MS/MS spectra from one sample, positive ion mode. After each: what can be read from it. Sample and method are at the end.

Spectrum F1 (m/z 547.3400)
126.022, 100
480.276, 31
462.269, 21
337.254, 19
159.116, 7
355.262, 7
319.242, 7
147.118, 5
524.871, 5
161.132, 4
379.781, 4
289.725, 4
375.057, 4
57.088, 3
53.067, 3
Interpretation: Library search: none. Ranked ion formulas (unconfirmed): C27H51N2O7S+ 0.14. Observed at 230 s.

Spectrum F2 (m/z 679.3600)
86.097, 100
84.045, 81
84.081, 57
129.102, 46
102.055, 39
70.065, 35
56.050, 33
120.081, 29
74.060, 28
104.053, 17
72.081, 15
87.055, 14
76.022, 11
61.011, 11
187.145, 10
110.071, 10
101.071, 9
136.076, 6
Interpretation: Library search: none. No confident formula. Small ions: 136.076 C8H10NO+, 129.102 C6H13N2O+, 120.081 C8H10N+, 110.071 C5H8N3+, 102.055 C4H8NO2+, 101.071 C4H9N2O+, 87.055 C3H7N2O+, 86.097 C5H12N+, 84.081 C5H10N+, 84.045 C4H6NO+, 74.060 C3H8NO+, 72.081 C4H10N+, 70.065 C4H8N+, 56.050 C3H6N+. Possible markers: 120.081 (phenylalanine immonium), 86.097 (leucine or isoleucine immonium), 84.081 (lysine or pipecolate immonium). Observed at 241 s.

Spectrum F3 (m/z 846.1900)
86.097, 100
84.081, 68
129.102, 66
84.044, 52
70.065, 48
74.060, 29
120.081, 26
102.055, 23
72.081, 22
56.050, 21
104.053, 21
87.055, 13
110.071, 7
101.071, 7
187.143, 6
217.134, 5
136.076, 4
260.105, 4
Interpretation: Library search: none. No confident formula. Small ions: 129.102 C6H13N2O+, 120.081 C8H10N+, 110.071 C5H8N3+, 102.055 C4H8NO2+, 101.071 C4H9N2O+, 87.055 C3H7N2O+, 86.097 C5H12N+, 84.081 C5H10N+, 84.044 C4H6NO+, 74.060 C3H8NO+, 72.081 C4H10N+, 70.065 C4H8N+, 56.050 C3H6N+. Possible markers: 120.081 (phenylalanine immonium), 86.097 (leucine or isoleucine immonium), 84.081 (lysine or pipecolate immonium). Observed at 242 s.

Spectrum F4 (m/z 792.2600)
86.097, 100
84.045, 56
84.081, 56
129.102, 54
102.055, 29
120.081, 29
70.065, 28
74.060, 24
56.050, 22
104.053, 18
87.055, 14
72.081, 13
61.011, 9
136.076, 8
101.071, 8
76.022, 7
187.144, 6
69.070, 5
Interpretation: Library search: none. No confident formula. Small ions: 136.076 C8H10NO+, 129.102 C6H13N2O+, 120.081 C8H10N+, 102.055 C4H8NO2+, 101.071 C4H9N2O+, 87.055 C3H7N2O+, 86.097 C5H12N+, 84.081 C5H10N+, 84.045 C4H6NO+, 74.060 C3H8NO+, 72.081 C4H10N+, 70.065 C4H8N+, 69.070 C5H9+, 56.050 C3H6N+. Possible markers: 120.081 (phenylalanine immonium), 86.097 (leucine or isoleucine immonium), 84.081 (lysine or pipecolate immonium). Observed at 242 s.

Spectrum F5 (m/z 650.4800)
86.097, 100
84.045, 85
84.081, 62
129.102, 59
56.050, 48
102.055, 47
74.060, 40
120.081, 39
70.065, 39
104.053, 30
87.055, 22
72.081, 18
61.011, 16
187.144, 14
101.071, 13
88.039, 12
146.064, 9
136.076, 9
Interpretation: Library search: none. No confident formula. Small ions: 136.076 C8H10NO+, 129.102 C6H13N2O+, 120.081 C8H10N+, 102.055 C4H8NO2+, 101.071 C4H9N2O+, 88.039 C3H6NO2+, 87.055 C3H7N2O+, 86.097 C5H12N+, 84.081 C5H10N+, 84.045 C4H6NO+, 74.060 C3H8NO+, 72.081 C4H10N+, 70.065 C4H8N+, 56.050 C3H6N+. Possible markers: 120.081 (phenylalanine immonium), 86.097 (leucine or isoleucine immonium), 84.081 (lysine or pipecolate immonium). Observed at 244 s.

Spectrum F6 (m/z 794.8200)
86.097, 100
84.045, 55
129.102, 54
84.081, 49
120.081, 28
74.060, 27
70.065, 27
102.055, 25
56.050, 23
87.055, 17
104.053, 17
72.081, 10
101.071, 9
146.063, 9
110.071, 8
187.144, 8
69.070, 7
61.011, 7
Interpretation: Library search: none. No confident formula. Small ions: 129.102 C6H13N2O+, 120.081 C8H10N+, 110.071 C5H8N3+, 102.055 C4H8NO2+, 101.071 C4H9N2O+, 87.055 C3H7N2O+, 86.097 C5H12N+, 84.081 C5H10N+, 84.045 C4H6NO+, 74.060 C3H8NO+, 72.081 C4H10N+, 70.065 C4H8N+, 69.070 C5H9+, 56.050 C3H6N+. Possible markers: 120.081 (phenylalanine immonium), 86.097 (leucine or isoleucine immonium), 84.081 (lysine or pipecolate immonium). Observed at 254 s.

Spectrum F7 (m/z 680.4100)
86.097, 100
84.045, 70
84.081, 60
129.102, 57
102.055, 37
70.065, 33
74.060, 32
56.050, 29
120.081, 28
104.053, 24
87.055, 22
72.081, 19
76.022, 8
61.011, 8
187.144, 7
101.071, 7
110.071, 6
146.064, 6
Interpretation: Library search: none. No confident formula. Small ions: 129.102 C6H13N2O+, 120.081 C8H10N+, 110.071 C5H8N3+, 102.055 C4H8NO2+, 101.071 C4H9N2O+, 87.055 C3H7N2O+, 86.097 C5H12N+, 84.081 C5H10N+, 84.045 C4H6NO+, 74.060 C3H8NO+, 72.081 C4H10N+, 70.065 C4H8N+, 56.050 C3H6N+. Possible markers: 120.081 (phenylalanine immonium), 86.097 (leucine or isoleucine immonium), 84.081 (lysine or pipecolate immonium). Observed at 261 s.

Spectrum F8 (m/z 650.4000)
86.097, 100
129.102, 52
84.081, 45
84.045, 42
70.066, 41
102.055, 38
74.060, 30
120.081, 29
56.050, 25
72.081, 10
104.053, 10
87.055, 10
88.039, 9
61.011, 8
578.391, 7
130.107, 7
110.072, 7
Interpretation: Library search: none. No confident formula. Small ions: 129.102 C6H13N2O+, 120.081 C8H10N+, 110.072 C5H8N3+, 102.055 C4H8NO2+, 88.039 C3H6NO2+, 87.055 C3H7N2O+, 86.097 C5H12N+, 84.081 C5H10N+, 84.045 C4H6NO+, 74.060 C3H8NO+, 72.081 C4H10N+, 70.066 C4H8N+, 56.050 C3H6N+. Possible markers: 120.081 (phenylalanine immonium), 86.097 (leucine or isoleucine immonium), 84.081 (lysine or pipecolate immonium). Observed at 264 s.

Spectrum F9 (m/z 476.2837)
126.022, 100 C2H8NO3S+
476.281, 46 C27H42NO4S+ precursor
351.269, 29 C25H35O+
159.117, 26 C12H15+
145.101, 24 C11H13+
213.164, 23 C16H21+
241.159, 10 C17H21O+
223.148, 8 C17H19+
227.181, 7
222.080, 6 C8H16NO4S+
107.085, 6 C8H11+
161.133, 5 C12H17+
133.102, 5 C10H13+
157.102, 5 C12H13+
253.198, 5 C16H29S+
147.117, 5 C11H15+
104.974, 4
93.045, 4
Interpretation: C27H42NO4S+; most likely C27H45NO6S as [M+H-2H2O]+. No structure assigned. Likely class: Steroids and steroid derivatives. (p = 0.89). Observed at 266 s.
Structure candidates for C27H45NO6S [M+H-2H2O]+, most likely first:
0.18 CC(C1CC1C(=O)NCCS(=O)(=O)O)C1CCC2C3C(O)CC4CC(O)CCC4(C)C3CCC12C
0.06 CC(CC(C)C1CCC2C3C(=O)CC4CC(O)CCC4(C)C3CCC12C)C(=O)NCCS(=O)(=O)O
0.04 CC(CCCC(=O)NCCS(=O)(=O)O)C1CCC2C3C=CC4CC(O)CCC4(C)C3CC(O)C12C (in silico)
0.72 not listed

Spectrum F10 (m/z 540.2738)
233.190, 100 C16H25O+
179.049, 26
308.092, 23 C10H18N3O6S+
162.022, 10 C5H8NO3S+
76.022, 9 C2H6NS+
234.195, 8
70.065, 8 C4H8N+
421.053, 6
233.059, 6
320.155, 6
129.103, 6 C6H13N2O+
Interpretation: Best ion formula, uncertain: C26H42N3O7S+. Likely class: Carboxylic acids and derivatives. (p = 0.78). Observed at 270 s.

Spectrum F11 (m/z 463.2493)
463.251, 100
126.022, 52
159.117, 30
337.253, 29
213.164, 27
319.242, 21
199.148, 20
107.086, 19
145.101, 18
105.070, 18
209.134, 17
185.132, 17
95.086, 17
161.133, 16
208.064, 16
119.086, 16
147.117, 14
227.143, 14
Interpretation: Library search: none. No confident formula. Small ions: 161.133 C12H17+, 159.117 C12H15+, 147.117 C11H15+, 145.101 C11H13+, 119.086 C9H11+, 107.086 C8H11+, 105.070 C8H9+, 95.086 C7H11+. Observed at 273 s.

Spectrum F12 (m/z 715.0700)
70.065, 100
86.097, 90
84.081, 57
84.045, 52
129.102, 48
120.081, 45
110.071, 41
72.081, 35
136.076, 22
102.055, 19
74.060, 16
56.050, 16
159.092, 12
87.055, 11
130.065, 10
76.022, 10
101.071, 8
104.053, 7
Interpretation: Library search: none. No confident formula. Small ions: 159.092 C10H11N2+, 136.076 C8H10NO+, 130.065 C9H8N+, 129.102 C6H13N2O+, 120.081 C8H10N+, 110.071 C5H8N3+, 102.055 C4H8NO2+, 101.071 C4H9N2O+, 87.055 C3H7N2O+, 86.097 C5H12N+, 84.081 C5H10N+, 84.045 C4H6NO+, 74.060 C3H8NO+, 72.081 C4H10N+, 70.065 C4H8N+, 56.050 C3H6N+. Possible markers: 136.076 (tyrosine immonium), 120.081 (phenylalanine immonium), 110.071 (histidine immonium). Observed at 276 s.

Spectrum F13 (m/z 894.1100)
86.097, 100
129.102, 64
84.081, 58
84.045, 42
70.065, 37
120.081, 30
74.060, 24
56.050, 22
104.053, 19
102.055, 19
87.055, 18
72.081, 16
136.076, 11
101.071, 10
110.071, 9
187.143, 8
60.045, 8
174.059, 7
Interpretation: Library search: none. No confident formula. Small ions: 136.076 C8H10NO+, 129.102 C6H13N2O+, 120.081 C8H10N+, 110.071 C5H8N3+, 102.055 C4H8NO2+, 101.071 C4H9N2O+, 87.055 C3H7N2O+, 86.097 C5H12N+, 84.081 C5H10N+, 84.045 C4H6NO+, 74.060 C3H8NO+, 72.081 C4H10N+, 70.065 C4H8N+, 60.045 C2H6NO+, 56.050 C3H6N+. Possible markers: 120.081 (phenylalanine immonium), 86.097 (leucine or isoleucine immonium), 84.081 (lysine or pipecolate immonium). Observed at 276 s.

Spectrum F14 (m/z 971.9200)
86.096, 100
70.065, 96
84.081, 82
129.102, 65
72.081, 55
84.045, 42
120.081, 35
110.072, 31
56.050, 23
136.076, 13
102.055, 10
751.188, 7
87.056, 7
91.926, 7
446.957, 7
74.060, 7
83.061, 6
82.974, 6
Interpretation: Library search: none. No confident formula. Small ions: 136.076 C8H10NO+, 129.102 C6H13N2O+, 120.081 C8H10N+, 110.072 C5H8N3+, 102.055 C4H8NO2+, 87.056 C3H7N2O+, 86.096 C5H12N+, 84.081 C5H10N+, 84.045 C4H6NO+, 83.061 C4H7N2+, 74.060 C3H8NO+, 72.081 C4H10N+, 70.065 C4H8N+, 56.050 C3H6N+. Possible markers: 120.081 (phenylalanine immonium), 110.072 (histidine immonium), 86.096 (leucine or isoleucine immonium). Observed at 278 s.

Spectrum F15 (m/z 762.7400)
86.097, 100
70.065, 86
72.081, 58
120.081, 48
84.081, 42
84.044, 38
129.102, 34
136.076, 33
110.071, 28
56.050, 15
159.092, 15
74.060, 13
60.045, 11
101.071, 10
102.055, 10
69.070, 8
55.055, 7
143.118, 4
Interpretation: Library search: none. No confident formula. Small ions: 159.092 C10H11N2+, 136.076 C8H10NO+, 129.102 C6H13N2O+, 120.081 C8H10N+, 110.071 C5H8N3+, 102.055 C4H8NO2+, 101.071 C4H9N2O+, 86.097 C5H12N+, 84.081 C5H10N+, 84.044 C4H6NO+, 74.060 C3H8NO+, 72.081 C4H10N+, 70.065 C4H8N+, 69.070 C5H9+, 60.045 C2H6NO+, 56.050 C3H6N+, 55.055 C4H7+. Possible markers: 136.076 (tyrosine immonium), 120.081 (phenylalanine immonium), 110.071 (histidine immonium). Observed at 282 s.

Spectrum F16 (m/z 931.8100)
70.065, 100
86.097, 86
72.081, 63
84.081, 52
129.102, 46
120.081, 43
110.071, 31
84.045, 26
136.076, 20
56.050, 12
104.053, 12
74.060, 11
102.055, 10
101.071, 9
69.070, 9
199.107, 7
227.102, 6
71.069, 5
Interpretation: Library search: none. No confident formula. Small ions: 136.076 C8H10NO+, 129.102 C6H13N2O+, 120.081 C8H10N+, 110.071 C5H8N3+, 102.055 C4H8NO2+, 101.071 C4H9N2O+, 86.097 C5H12N+, 84.081 C5H10N+, 84.045 C4H6NO+, 74.060 C3H8NO+, 72.081 C4H10N+, 70.065 C4H8N+, 69.070 C5H9+, 56.050 C3H6N+. Possible markers: 136.076 (tyrosine immonium), 120.081 (phenylalanine immonium), 110.071 (histidine immonium). Observed at 295 s.

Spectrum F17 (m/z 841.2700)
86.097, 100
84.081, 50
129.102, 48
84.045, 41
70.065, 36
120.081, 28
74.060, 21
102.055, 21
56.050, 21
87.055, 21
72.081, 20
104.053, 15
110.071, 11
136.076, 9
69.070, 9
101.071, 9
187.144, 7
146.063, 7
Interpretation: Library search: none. No confident formula. Small ions: 136.076 C8H10NO+, 129.102 C6H13N2O+, 120.081 C8H10N+, 110.071 C5H8N3+, 102.055 C4H8NO2+, 101.071 C4H9N2O+, 87.055 C3H7N2O+, 86.097 C5H12N+, 84.081 C5H10N+, 84.045 C4H6NO+, 74.060 C3H8NO+, 72.081 C4H10N+, 70.065 C4H8N+, 69.070 C5H9+, 56.050 C3H6N+. Possible markers: 120.081 (phenylalanine immonium), 86.097 (leucine or isoleucine immonium), 84.081 (lysine or pipecolate immonium). Observed at 322 s.

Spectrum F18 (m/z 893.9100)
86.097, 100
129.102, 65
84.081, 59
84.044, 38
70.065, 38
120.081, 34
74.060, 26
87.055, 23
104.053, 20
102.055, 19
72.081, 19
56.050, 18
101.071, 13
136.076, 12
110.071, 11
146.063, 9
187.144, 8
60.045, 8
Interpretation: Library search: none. No confident formula. Small ions: 136.076 C8H10NO+, 129.102 C6H13N2O+, 120.081 C8H10N+, 110.071 C5H8N3+, 102.055 C4H8NO2+, 101.071 C4H9N2O+, 87.055 C3H7N2O+, 86.097 C5H12N+, 84.081 C5H10N+, 84.044 C4H6NO+, 74.060 C3H8NO+, 72.081 C4H10N+, 70.065 C4H8N+, 60.045 C2H6NO+, 56.050 C3H6N+. Possible markers: 120.081 (phenylalanine immonium), 86.097 (leucine or isoleucine immonium), 84.081 (lysine or pipecolate immonium). Observed at 334 s.

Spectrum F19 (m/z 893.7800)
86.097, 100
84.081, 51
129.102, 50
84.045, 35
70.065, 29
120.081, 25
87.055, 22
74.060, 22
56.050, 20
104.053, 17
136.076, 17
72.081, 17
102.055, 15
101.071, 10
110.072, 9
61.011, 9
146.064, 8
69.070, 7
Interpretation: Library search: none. No confident formula. Small ions: 136.076 C8H10NO+, 129.102 C6H13N2O+, 120.081 C8H10N+, 110.072 C5H8N3+, 102.055 C4H8NO2+, 101.071 C4H9N2O+, 87.055 C3H7N2O+, 86.097 C5H12N+, 84.081 C5H10N+, 84.045 C4H6NO+, 74.060 C3H8NO+, 72.081 C4H10N+, 70.065 C4H8N+, 69.070 C5H9+, 56.050 C3H6N+. Possible markers: 136.076 (tyrosine immonium), 120.081 (phenylalanine immonium), 86.097 (leucine or isoleucine immonium). Observed at 336 s.

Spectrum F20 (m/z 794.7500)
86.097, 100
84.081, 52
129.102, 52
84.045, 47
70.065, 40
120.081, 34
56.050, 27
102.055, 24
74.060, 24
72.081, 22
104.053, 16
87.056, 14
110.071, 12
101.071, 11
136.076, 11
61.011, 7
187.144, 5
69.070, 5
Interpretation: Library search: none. No confident formula. Small ions: 136.076 C8H10NO+, 129.102 C6H13N2O+, 120.081 C8H10N+, 110.071 C5H8N3+, 102.055 C4H8NO2+, 101.071 C4H9N2O+, 87.056 C3H7N2O+, 86.097 C5H12N+, 84.081 C5H10N+, 84.045 C4H6NO+, 74.060 C3H8NO+, 72.081 C4H10N+, 70.065 C4H8N+, 56.050 C3H6N+. Possible markers: 120.081 (phenylalanine immonium), 86.097 (leucine or isoleucine immonium), 84.081 (lysine or pipecolate immonium). Observed at 337 s.

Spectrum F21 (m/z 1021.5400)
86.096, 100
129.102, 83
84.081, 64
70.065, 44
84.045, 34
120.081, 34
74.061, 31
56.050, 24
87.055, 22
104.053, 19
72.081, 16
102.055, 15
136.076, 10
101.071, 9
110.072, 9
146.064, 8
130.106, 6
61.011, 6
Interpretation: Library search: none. No confident formula. Small ions: 136.076 C8H10NO+, 129.102 C6H13N2O+, 120.081 C8H10N+, 102.055 C4H8NO2+, 101.071 C4H9N2O+, 87.055 C3H7N2O+, 86.096 C5H12N+, 84.081 C5H10N+, 84.045 C4H6NO+, 74.061 C3H8NO+, 72.081 C4H10N+, 70.065 C4H8N+, 56.050 C3H6N+. Possible markers: 120.081 (phenylalanine immonium), 86.096 (leucine or isoleucine immonium), 84.081 (lysine or pipecolate immonium). Observed at 342 s.

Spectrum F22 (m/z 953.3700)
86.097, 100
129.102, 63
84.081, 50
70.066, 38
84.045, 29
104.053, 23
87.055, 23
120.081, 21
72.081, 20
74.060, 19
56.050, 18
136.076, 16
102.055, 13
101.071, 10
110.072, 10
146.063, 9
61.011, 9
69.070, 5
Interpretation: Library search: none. No confident formula. Small ions: 136.076 C8H10NO+, 129.102 C6H13N2O+, 120.081 C8H10N+, 110.072 C5H8N3+, 102.055 C4H8NO2+, 101.071 C4H9N2O+, 87.055 C3H7N2O+, 86.097 C5H12N+, 84.081 C5H10N+, 84.045 C4H6NO+, 74.060 C3H8NO+, 72.081 C4H10N+, 70.066 C4H8N+, 69.070 C5H9+, 56.050 C3H6N+. Possible markers: 136.076 (tyrosine immonium), 120.081 (phenylalanine immonium), 86.097 (leucine or isoleucine immonium). Observed at 342 s.

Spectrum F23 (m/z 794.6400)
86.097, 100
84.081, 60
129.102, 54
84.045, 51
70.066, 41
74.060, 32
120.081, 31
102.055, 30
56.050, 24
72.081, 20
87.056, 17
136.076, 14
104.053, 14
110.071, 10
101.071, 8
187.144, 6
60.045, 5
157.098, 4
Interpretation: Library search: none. No confident formula. Small ions: 136.076 C8H10NO+, 129.102 C6H13N2O+, 120.081 C8H10N+, 110.071 C5H8N3+, 102.055 C4H8NO2+, 101.071 C4H9N2O+, 87.056 C3H7N2O+, 86.097 C5H12N+, 84.081 C5H10N+, 84.045 C4H6NO+, 74.060 C3H8NO+, 72.081 C4H10N+, 70.066 C4H8N+, 56.050 C3H6N+. Possible markers: 120.081 (phenylalanine immonium), 86.097 (leucine or isoleucine immonium), 84.081 (lysine or pipecolate immonium). Observed at 343 s.

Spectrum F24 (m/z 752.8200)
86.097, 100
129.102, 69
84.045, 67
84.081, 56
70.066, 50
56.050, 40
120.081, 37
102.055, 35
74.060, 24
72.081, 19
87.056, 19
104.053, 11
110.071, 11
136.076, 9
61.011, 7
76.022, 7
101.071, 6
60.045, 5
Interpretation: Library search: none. No confident formula. Small ions: 136.076 C8H10NO+, 129.102 C6H13N2O+, 120.081 C8H10N+, 110.071 C5H8N3+, 102.055 C4H8NO2+, 101.071 C4H9N2O+, 87.056 C3H7N2O+, 86.097 C5H12N+, 84.081 C5H10N+, 84.045 C4H6NO+, 74.060 C3H8NO+, 72.081 C4H10N+, 70.066 C4H8N+, 60.045 C2H6NO+, 56.050 C3H6N+. Possible markers: 120.081 (phenylalanine immonium), 86.097 (leucine or isoleucine immonium), 84.081 (lysine or pipecolate immonium). Observed at 349 s.

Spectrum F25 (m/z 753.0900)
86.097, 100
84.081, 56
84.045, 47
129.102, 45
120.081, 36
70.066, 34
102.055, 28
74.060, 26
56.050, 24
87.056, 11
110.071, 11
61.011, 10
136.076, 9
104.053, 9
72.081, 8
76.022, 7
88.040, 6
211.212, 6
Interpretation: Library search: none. No confident formula. Small ions: 136.076 C8H10NO+, 129.102 C6H13N2O+, 120.081 C8H10N+, 110.071 C5H8N3+, 102.055 C4H8NO2+, 88.040 C3H6NO2+, 87.056 C3H7N2O+, 86.097 C5H12N+, 84.081 C5H10N+, 84.045 C4H6NO+, 74.060 C3H8NO+, 72.081 C4H10N+, 70.066 C4H8N+, 56.050 C3H6N+. Possible markers: 120.081 (phenylalanine immonium), 86.097 (leucine or isoleucine immonium), 84.081 (lysine or pipecolate immonium). Observed at 361 s.

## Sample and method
Source: Mus musculus
MS platform: Q Exactive
Extract: methanol-water (1:1)
Material: gallbladder
Method: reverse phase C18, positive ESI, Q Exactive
Title: ABX 3D Mouse Plates 1-16
Keywords: 3DMouse
MassIVE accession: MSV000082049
